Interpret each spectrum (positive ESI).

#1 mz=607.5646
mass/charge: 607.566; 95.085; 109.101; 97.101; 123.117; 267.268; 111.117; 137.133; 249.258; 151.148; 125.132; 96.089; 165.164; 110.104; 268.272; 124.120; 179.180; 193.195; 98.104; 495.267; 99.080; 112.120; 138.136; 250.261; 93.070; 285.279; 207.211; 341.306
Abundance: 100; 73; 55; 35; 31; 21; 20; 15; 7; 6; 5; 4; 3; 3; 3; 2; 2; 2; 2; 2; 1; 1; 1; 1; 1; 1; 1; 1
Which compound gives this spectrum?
Ion formula C39H75O4+; adduct and structure open. Eluted at 1509 s.
Annotated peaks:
  95.085: C7H11+
  97.101: C7H13+
  109.101: C8H13+
  111.117: C8H15+
  123.117: C9H15+
  125.132: C9H17+
  137.133: C10H17+
  151.148: C11H19+
  165.164: C12H21+
  249.258: C18H33+
  267.268: C18H35O+
  607.566: precursor

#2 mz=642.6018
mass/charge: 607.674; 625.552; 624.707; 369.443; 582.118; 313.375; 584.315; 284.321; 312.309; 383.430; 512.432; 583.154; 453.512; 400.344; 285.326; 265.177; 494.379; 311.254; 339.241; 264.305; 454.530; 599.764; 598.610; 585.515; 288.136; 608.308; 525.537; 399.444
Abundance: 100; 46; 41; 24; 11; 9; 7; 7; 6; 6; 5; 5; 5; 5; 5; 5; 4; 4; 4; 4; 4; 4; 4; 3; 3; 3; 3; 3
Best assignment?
Best ion formula, uncertain: C39H80NO5+. Eluted at 1512 s.

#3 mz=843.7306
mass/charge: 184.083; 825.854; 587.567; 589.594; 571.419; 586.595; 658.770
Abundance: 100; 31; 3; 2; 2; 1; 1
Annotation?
Best ion formula, uncertain: C49H100N2O6P+. A better scan would help confirm this. Eluted at 1513 s.

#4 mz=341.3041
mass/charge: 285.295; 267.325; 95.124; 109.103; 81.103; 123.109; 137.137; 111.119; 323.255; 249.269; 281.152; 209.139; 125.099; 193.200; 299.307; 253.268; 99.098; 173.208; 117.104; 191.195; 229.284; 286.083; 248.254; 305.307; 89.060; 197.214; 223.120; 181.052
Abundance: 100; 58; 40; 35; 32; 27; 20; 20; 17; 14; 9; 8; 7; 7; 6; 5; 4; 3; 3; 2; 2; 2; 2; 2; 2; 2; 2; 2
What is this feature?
Ion formula C21H41O3+; adduct and structure open. A better scan would help confirm this. Some main peaks are unassigned, so the spectrum may be mixed. Eluted at 1514 s.

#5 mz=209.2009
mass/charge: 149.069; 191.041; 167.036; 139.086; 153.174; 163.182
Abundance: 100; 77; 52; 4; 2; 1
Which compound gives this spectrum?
Ion formula C13H25N2+; adduct and structure open. A better scan would help confirm this. Some main peaks are unassigned, so the spectrum may be mixed. Eluted at 1517 s.

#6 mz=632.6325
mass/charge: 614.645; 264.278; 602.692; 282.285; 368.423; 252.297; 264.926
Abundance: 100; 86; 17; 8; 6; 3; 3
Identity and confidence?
Ion formula C42H82NO2+; adduct and structure open. A better scan would help confirm this. Some main peaks are unassigned, so the spectrum may be mixed. Eluted at 1526 s.

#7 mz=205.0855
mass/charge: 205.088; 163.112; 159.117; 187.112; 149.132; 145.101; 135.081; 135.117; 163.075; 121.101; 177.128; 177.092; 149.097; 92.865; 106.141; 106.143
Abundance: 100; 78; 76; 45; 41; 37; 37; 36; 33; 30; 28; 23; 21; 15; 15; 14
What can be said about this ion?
Best ion formula, uncertain: C12H13O3+. A better scan would help confirm this. Eluted at 1527 s.

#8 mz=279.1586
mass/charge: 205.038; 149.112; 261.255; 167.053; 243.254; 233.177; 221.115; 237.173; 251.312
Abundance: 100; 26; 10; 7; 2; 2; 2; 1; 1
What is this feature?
Best ion formula, uncertain: C16H23O4+. Some main peaks are unassigned, so the spectrum may be mixed. Eluted at 1529 s.

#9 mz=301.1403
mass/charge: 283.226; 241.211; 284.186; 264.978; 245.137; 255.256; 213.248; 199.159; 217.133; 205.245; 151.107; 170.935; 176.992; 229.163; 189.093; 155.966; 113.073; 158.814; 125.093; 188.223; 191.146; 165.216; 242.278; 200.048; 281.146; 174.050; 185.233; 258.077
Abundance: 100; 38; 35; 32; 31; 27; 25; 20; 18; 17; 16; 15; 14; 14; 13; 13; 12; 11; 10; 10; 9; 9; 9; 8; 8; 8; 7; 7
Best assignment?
Best ion formula, uncertain: C16H22NaO4+. A better scan would help confirm this. Some main peaks are unassigned, so the spectrum may be mixed. Eluted at 1530 s.

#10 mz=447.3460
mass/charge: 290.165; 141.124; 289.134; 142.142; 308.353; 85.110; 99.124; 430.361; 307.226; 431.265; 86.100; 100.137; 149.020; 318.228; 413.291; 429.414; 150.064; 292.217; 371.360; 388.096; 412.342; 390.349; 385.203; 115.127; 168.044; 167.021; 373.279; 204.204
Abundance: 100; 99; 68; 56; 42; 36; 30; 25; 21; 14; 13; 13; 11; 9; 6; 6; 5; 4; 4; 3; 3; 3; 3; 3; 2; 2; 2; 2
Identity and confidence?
Best ion formula, uncertain: C28H47O4+. Some main peaks are unassigned, so the spectrum may be mixed. Eluted at 1543 s.

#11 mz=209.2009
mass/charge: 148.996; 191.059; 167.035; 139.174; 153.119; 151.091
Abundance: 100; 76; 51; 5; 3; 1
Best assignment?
Ion formula C13H25N2+; adduct and structure open. A better scan would help confirm this. Some main peaks are unassigned, so the spectrum may be mixed. Eluted at 1553 s.

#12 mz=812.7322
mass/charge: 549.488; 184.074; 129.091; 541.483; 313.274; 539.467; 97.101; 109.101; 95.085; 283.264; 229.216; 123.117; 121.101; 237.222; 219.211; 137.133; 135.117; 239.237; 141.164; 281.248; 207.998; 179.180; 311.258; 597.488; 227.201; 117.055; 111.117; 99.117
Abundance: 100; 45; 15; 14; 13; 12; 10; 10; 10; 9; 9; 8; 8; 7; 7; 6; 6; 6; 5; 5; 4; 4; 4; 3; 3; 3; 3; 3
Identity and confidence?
By mass alone: 141.164 C10H21+, 137.133 C10H17+, 135.117 C10H15+, 129.091 C7H13O2+, 123.117 C9H15+, 121.101 C9H13+, 109.101 C8H13+, 97.101 C7H13+, 95.085 C7H11+. Eluted at 1553 s.

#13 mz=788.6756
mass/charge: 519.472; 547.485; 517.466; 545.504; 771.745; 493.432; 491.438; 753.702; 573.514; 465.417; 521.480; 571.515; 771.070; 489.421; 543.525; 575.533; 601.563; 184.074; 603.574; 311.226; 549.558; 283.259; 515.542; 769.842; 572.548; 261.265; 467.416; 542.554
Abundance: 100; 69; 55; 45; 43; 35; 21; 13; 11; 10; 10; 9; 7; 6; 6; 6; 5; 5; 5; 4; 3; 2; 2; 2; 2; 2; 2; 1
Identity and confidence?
Best ion formula, uncertain: C49H90NO6+. Eluted at 1555 s.

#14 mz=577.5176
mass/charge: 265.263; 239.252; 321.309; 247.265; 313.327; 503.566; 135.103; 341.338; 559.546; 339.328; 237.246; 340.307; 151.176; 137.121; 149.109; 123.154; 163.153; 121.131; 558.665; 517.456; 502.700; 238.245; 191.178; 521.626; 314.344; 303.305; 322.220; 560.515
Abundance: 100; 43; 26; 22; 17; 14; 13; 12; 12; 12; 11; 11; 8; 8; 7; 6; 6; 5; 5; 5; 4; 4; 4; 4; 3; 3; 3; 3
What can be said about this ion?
Ion formula C37H69O4+; adduct and structure open. A better scan would help confirm this. Some main peaks are unassigned, so the spectrum may be mixed. Eluted at 1558 s.

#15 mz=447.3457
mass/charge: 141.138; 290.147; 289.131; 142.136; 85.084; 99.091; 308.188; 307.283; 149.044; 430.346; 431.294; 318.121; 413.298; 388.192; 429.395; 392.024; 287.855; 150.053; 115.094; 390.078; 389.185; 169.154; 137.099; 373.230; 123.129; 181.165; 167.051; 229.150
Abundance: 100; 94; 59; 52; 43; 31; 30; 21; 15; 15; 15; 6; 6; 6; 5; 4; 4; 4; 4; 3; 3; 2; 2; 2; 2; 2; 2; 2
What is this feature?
Best ion formula, uncertain: C28H47O4+. A better scan would help confirm this. Some main peaks are unassigned, so the spectrum may be mixed. Eluted at 1568 s.

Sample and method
Species: Homo sapiens
Mass spectrometer: LTQ Orbitrap Velos
Treatment: Ebola virus infection
Method: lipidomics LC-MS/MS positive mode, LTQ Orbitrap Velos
Extract: chloroform/methanol lipid phase (MPLEx)
Material: hepatocarcinoma cell line cells
Time: 72 h
Project: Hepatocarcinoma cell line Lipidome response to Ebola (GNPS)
